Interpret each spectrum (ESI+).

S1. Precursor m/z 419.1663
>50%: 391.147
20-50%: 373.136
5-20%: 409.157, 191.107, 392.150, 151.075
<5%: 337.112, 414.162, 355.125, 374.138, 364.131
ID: Ranked ion formulas (unconfirmed): C17H27N2O10+ 0.14. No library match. RT 5.3 min.

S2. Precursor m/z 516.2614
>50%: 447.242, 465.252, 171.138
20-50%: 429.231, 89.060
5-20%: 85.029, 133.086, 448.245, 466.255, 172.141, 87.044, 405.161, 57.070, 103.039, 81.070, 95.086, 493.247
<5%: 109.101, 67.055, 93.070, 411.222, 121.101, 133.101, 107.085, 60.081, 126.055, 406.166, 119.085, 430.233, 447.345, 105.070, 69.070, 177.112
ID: Ranked ion formulas (unconfirmed): C25H42NO8S+ 0.81. If C25H42NO8S+: fragments: 447.242 C22H39O7S+, 429.231 C22H37O6S+, 411.222 C22H35O5S+, 171.138 C10H19O2+, 121.101 C9H13+, 109.101 C8H13+, 103.039 C4H7O3+, 95.086 C7H11+, 93.070 C7H9+, 89.060 C4H9O2+, 87.044 C4H7O2+, 85.029 C4H5O2+, 81.070 C6H9+, 67.055 C5H7+, 57.070 C4H9+. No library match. RT 5.4 min.

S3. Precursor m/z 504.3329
>50%: 504.333 [C29H46NO6+ precursor]
20-50%: 85.029 [C4H5O2+], 116.071 [C5H10NO2+], 162.113 [C7H16NO3+], 388.285 [C24H38NO3+], 89.060
5-20%: 81.070 [C6H9+], 409.274 [C27H37O3+], 95.085 [C7H11+], 165.091 [C10H13O2+], 84.081 [C5H10N+], 98.060 [C5H8NO+], 107.086 [C8H11+], 133.086, 255.158 [C14H23O4+], 145.101 [C11H13+], 147.117 [C11H15+], 93.070 [C7H9+], 121.101 [C9H13+], 486.318, 73.029 [C3H5O2+], 133.101, 159.117 [C12H15+], 444.311 [C27H42NO4+], 119.086 [C9H11+], 109.101 [C8H13+], 105.070 [C8H9+], 69.070 [C5H9+], 153.128 [C10H17O+], 60.081 [C3H10N+], 135.117 [C10H15+], 70.065 [C4H8N+], 87.044 [C4H7O2+], 131.085 [C10H11+], 79.054 [C6H7+], 71.049 [C4H7O+]
ID: Tentative composition C29H46NO6+. Estimated probability 0.59. RT 4.8 min.

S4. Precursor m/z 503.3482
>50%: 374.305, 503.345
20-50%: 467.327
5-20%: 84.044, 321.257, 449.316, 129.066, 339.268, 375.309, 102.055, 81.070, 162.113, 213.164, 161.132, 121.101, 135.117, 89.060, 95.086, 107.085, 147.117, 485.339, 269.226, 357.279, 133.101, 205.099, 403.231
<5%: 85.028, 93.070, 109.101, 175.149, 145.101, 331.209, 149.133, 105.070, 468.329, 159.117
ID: Mass differences fit 2 H2O to 467.327, 3 H2O to 449.316, C5H7NO3 to 374.305. Ranked ion formulas (unconfirmed): C29H47N2O5+ 0.89. If C29H47N2O5+: fragment formulas: 485.339 C29H45N2O4+, 467.327 C29H43N2O3+, 449.316 C29H41N2O2+, 374.305 C24H40NO2+, 357.279 C24H37O2+, 339.268 C24H35O+, 321.257 C24H33+, 269.226 C20H29+, 213.164 C16H21+, 162.113 C7H16NO3+, 161.132 C12H17+, 147.117 C11H15+, 135.117 C10H15+, 129.066 C5H9N2O2+, 121.101 C9H13+, 107.085 C8H11+, 102.055 C4H8NO2+, 95.086 C7H11+, 93.070 C7H9+, 85.028 C4H5O2+, 84.044 C4H6NO+, 81.070 C6H9+. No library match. RT 5.0 min.

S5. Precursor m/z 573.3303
>50%: 573.332 [C35H45N2O5+ precursor]
20-50%: 89.060, 444.275 [C26H38NO5+], 188.071 [C11H10NO2+], 130.065 [C9H8N+], 386.269 [C24H36NO3+], 146.060 [C9H8NO+], 133.086
5-20%: 73.029 [C3H5O2+], 426.263 [C26H36NO4+], 87.044 [C4H7O2+], 85.028 [C4H5O2+], 80.055, 177.112, 128.083, 81.070 [C6H9+], 107.086 [C8H11+], 144.081 [C10H10N+], 159.092 [C10H11N2+]
<5%: 95.086 [C7H11+], 102.068, 121.101 [C9H13+], 119.085 [C9H11+], 93.070 [C7H9+], 133.101, 73.065 [C4H9O+], 185.165 [C10H21N2O+], 445.279, 84.081 [C5H10N+], 124.081, 447.348, 131.070, 105.070 [C8H9+], 109.101 [C8H13+], 135.117 [C10H15+], 132.081 [C9H10N+]
ID: Tentative composition C35H45N2O5+. Estimated probability 0.68. RT 4.7 min.

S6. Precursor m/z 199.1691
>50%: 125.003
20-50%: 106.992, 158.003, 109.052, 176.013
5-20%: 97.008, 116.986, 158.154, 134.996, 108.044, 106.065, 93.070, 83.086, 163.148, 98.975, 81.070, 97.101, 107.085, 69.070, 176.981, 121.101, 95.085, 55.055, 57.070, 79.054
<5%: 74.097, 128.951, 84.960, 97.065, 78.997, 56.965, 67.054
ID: The ion is C12H23O2+. This scan alone may not settle the call. Much of the strong signal is not assigned to this ion. RT 4.8 min.

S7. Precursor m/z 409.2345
>50%: 409.235 [C24H34NaO4+ precursor]
5-20%: 171.138 [C10H19O2+]
<5%: 147.117 [C11H15+], 405.153, 85.028 [C4H5O2+], 57.070 [C4H9+], 81.070 [C6H9+], 119.086 [C9H11+], 95.085 [C7H11+], 349.199, 349.161, 91.054 [C7H7+], 121.101 [C9H13+], 107.085 [C8H11+], 105.070 [C8H9+], 172.141, 145.101 [C11H13+], 109.101 [C8H13+], 93.070 [C7H9+], 229.143 [C12H21O4+]
ID: Tentatively Bufalin, CC12CCC(O)CC1CCC1C2CCC2(C)C(c3ccc(=O)oc3)CCC12O or a related isomer (C24H34O4, [M+Na]+). Estimated probability 0.61. RT 5.3 min.
Structure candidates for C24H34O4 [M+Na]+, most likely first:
- Bufalin, CC12CCC(O)CC1CCC1C2CCC2(C)C(c3ccc(=O)oc3)CCC12O (0.25)
- something else (0.75)

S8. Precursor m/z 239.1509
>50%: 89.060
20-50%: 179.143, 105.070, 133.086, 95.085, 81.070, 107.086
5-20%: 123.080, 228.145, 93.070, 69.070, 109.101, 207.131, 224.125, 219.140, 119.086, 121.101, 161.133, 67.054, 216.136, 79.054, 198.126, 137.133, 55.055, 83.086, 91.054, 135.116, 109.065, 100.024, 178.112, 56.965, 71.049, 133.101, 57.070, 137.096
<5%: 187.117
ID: Low-mass fragments fit 161.133 C12H17+, 137.133 C10H17+, 135.116 C10H15+, 121.101 C9H13+, 119.086 C9H11+, 109.101 C8H13+, 107.086 C8H11+, 105.070 C8H9+, 95.085 C7H11+, 93.070 C7H9+, 91.054 C7H7+, 89.060 C4H9O2+, 83.086 C6H11+, 81.070 C6H9+, 79.054 C6H7+, 69.070 C5H9+, 67.054 C5H7+, 57.070 C4H9+, 55.055 C4H7+. Often a marker: 89.060 (polyethylene glycol unit); isomers are possible. Formula: undetermined. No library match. RT 5.4 min.

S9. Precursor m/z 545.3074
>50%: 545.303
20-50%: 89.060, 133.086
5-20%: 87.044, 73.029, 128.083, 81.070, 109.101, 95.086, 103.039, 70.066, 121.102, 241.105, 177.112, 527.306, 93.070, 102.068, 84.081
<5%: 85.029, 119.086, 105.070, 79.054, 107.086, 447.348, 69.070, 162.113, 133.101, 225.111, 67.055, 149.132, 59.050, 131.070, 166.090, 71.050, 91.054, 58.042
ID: Low-mass fragments fit 162.113 C7H16NO3+, 149.132 C11H17+, 131.070 C6H11O3+, 121.102 C9H13+, 119.086 C9H11+, 109.101 C8H13+, 107.086 C8H11+, 105.070 C8H9+, 103.039 C4H7O3+, 95.086 C7H11+, 93.070 C7H9+, 89.060 C4H9O2+, 87.044 C4H7O2+, 85.029 C4H5O2+, 84.081 C5H10N+, 81.070 C6H9+, 79.054 C6H7+, 73.029 C3H5O2+, 70.066 C4H8N+, 69.070 C5H9+, 67.055 C5H7+, 59.050 C3H7O+. Often a marker: 89.060 (polyethylene glycol unit), 70.066 (proline immonium); isomers are possible. Ranked ion formulas (unconfirmed): C26H45N2O10+ 0.26. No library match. RT 4.7 min.

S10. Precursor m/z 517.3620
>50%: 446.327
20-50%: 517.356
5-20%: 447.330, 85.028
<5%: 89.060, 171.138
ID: Low-mass fragments fit 85.028 C4H5O2+. Ranked ion formulas (unconfirmed): C30H49N2O5+ 0.17. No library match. RT 5.2 min.

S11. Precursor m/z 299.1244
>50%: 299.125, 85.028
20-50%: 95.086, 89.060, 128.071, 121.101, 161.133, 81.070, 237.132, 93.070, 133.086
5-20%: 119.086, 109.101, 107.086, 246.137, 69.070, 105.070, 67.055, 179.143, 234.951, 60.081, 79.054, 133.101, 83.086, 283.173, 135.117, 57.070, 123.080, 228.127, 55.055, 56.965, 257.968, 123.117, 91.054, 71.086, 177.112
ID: Low-mass fragments fit 161.133 C12H17+, 135.117 C10H15+, 128.071 C6H10NO2+, 123.117 C9H15+, 123.080 C8H11O+, 121.101 C9H13+, 119.086 C9H11+, 109.101 C8H13+, 107.086 C8H11+, 105.070 C8H9+, 95.086 C7H11+, 93.070 C7H9+, 91.054 C7H7+, 89.060 C4H9O2+, 85.028 C4H5O2+, 83.086 C6H11+, 81.070 C6H9+, 79.054 C6H7+, 71.086 C5H11+, 69.070 C5H9+, 67.055 C5H7+, 60.081 C3H10N+, 57.070 C4H9+, 55.055 C4H7+. Often a marker: 89.060 (polyethylene glycol unit), 85.028 (the acylcarnitine marker); isomers are possible. Ranked ion formulas (unconfirmed): C13H19N2O6+ 0.09. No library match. RT 5.0 min.

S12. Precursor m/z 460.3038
>50%: 460.305 [C27H42NO5+ precursor]
5-20%: 165.091 [C10H13O2+]
<5%: 89.060, 286.140, 285.137 [C17H19NO3+•], 174.091 [C11H12NO+], 81.070 [C6H9+], 95.086 [C7H11+], 133.086, 109.101 [C8H13+], 334.106, 93.070 [C7H9+], 121.101 [C9H13+], 133.101, 147.117 [C11H15+], 119.085 [C9H11+], 191.107 [C12H15O2+], 151.075 [C9H11O2+], 333.104, 73.029 [C3H5O2+], 145.101 [C11H13+], 69.070 [C5H9+], 396.109, 90.055 [C3H8NO2+], 107.085 [C8H11+], 303.147 [C17H21NO4+•], 159.117 [C12H15+], 67.055 [C5H7+], 105.070 [C8H9+], 161.133 [C12H17+], 84.081 [C5H10N+], 131.086 [C10H11+], 316.097, 70.065 [C4H8N+], 304.152, 288.156
ID: Tentative composition C27H42NO5+. This scan alone may not settle the call. Estimated probability 0.84. RT 4.8 min.

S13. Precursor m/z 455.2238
>50%: 455.224 [C21H36NaO9+ precursor], 85.065 [C5H9O+], 395.205
20-50%: 133.101, 95.085 [C7H11+], 335.183 [C17H28NaO5+], 119.085 [C9H11+], 81.070 [C6H9+], 175.148 [C13H19+]
5-20%: 105.070 [C8H9+], 71.049 [C4H7O+], 93.070 [C7H9+], 91.054 [C7H7+], 109.101 [C8H13+], 107.085 [C8H11+], 165.091 [C10H13O2+], 147.117 [C11H15+], 275.161 [C15H24NaO3+], 67.055 [C5H7+], 193.159 [C13H21O+], 89.060 [C4H9O2+], 110.071, 121.101 [C9H13+], 79.054 [C6H7+], 149.133 [C11H17+], 135.117 [C10H15+], 69.070 [C5H9+], 111.081 [C7H11O+], 137.096 [C9H13O+], 84.081, 97.065 [C6H9O+], 215.141 [C13H20NaO+], 191.107 [C12H15O2+], 396.210, 55.055 [C4H7+], 205.122 [C13H17O2+]
ID: Likely formula C21H36O9 ([M+Na]+, ion C21H36NaO9+). Estimated probability 0.77. RT 4.7 min.

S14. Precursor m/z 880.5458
>50%: 171.138 [C10H19O2+]
20-50%: 89.060 [C4H9O2+]
5-20%: 133.086, 81.034 [C5H5O+], 79.054 [C6H7+], 81.070 [C6H9+], 103.039 [C4H7O3+], 87.044 [C4H7O2+], 95.086 [C7H11+], 131.086 [C10H11+], 93.070 [C7H9+], 83.049 [C5H7O+], 57.070 [C4H9+], 107.086 [C8H11+], 95.049 [C6H7O+], 91.054 [C7H7+]
<5%: 133.102, 143.086, 172.141, 119.086, 145.101, 105.070, 157.102
ID: Tentative composition C40H82NO19+. Estimated probability 0.69. RT 5.4 min.
Structure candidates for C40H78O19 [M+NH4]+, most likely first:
- CCCCCCCC(=O)OCCOCCOCCOCCOCCOCCOCCOCCOCCOCCOCCOCCOCCOCCOCCOCC(=O)O (in silico) (0.07)
- CCCCC(CC)C(=O)OCCOCCOCCOCCOCCOCCOCCOCCOCCOCCOCCOCCOCCOCCOCCOCC(=O)O (in silico) (0.03)
- something else (0.90)

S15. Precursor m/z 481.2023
>50%: 481.204 [C22H34NaO10+ precursor]
20-50%: 421.182 [C20H30NaO8+], 159.117 [C12H15+], 241.120 [C14H18NaO2+], 81.070 [C6H9+], 361.163 [C18H26NaO6+]
5-20%: 93.070 [C7H9+], 301.140 [C16H22NaO4+], 119.086 [C9H11+], 95.086 [C7H11+], 109.101 [C8H13+], 171.138 [C10H19O2+], 107.085 [C8H11+], 131.085 [C10H11+], 85.028 [C4H5O2+], 145.101 [C11H13+], 69.070 [C5H9+], 219.138 [C14H19O2+], 67.055 [C5H7+], 105.070 [C8H9+], 121.101 [C9H13+], 133.101, 79.054 [C6H7+], 91.054 [C7H7+], 151.075 [C9H11O2+], 89.060 [C4H9O2+], 130.050, 117.070 [C9H9+], 85.065 [C5H9O+], 173.132 [C13H17+], 157.101 [C12H13+], 183.117 [C14H15+], 147.117 [C11H15+], 187.148 [C14H19+], 135.117 [C10H15+], 177.127 [C12H17O+]
ID: Likely formula C22H34O10 ([M+Na]+, ion C22H34NaO10+). This scan alone may not settle the call. Estimated probability 0.87. RT 5.2 min.

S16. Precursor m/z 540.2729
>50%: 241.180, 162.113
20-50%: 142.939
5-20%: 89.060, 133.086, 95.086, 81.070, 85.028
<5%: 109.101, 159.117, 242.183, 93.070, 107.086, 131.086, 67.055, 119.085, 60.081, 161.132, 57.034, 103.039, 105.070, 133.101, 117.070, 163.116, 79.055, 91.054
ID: Low-mass fragments fit 162.113 C7H16NO3+, 95.086 C7H11+, 89.060 C4H9O2+, 85.028 C4H5O2+, 81.070 C6H9+. Ranked ion formulas (unconfirmed): C26H42N3O7S+ 0.20; C34H38NO5+ 0.18. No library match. RT 5.0 min.

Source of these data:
Organism or sample type: Homo sapiens
Acquired on: Q Exactive
Study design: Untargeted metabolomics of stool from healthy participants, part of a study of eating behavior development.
Material: stool
Method: C18 RP-UHPLC, Q Exactive, positive mode
Clinical group: healthy
Extract: ethanol-water (9:1)
Title: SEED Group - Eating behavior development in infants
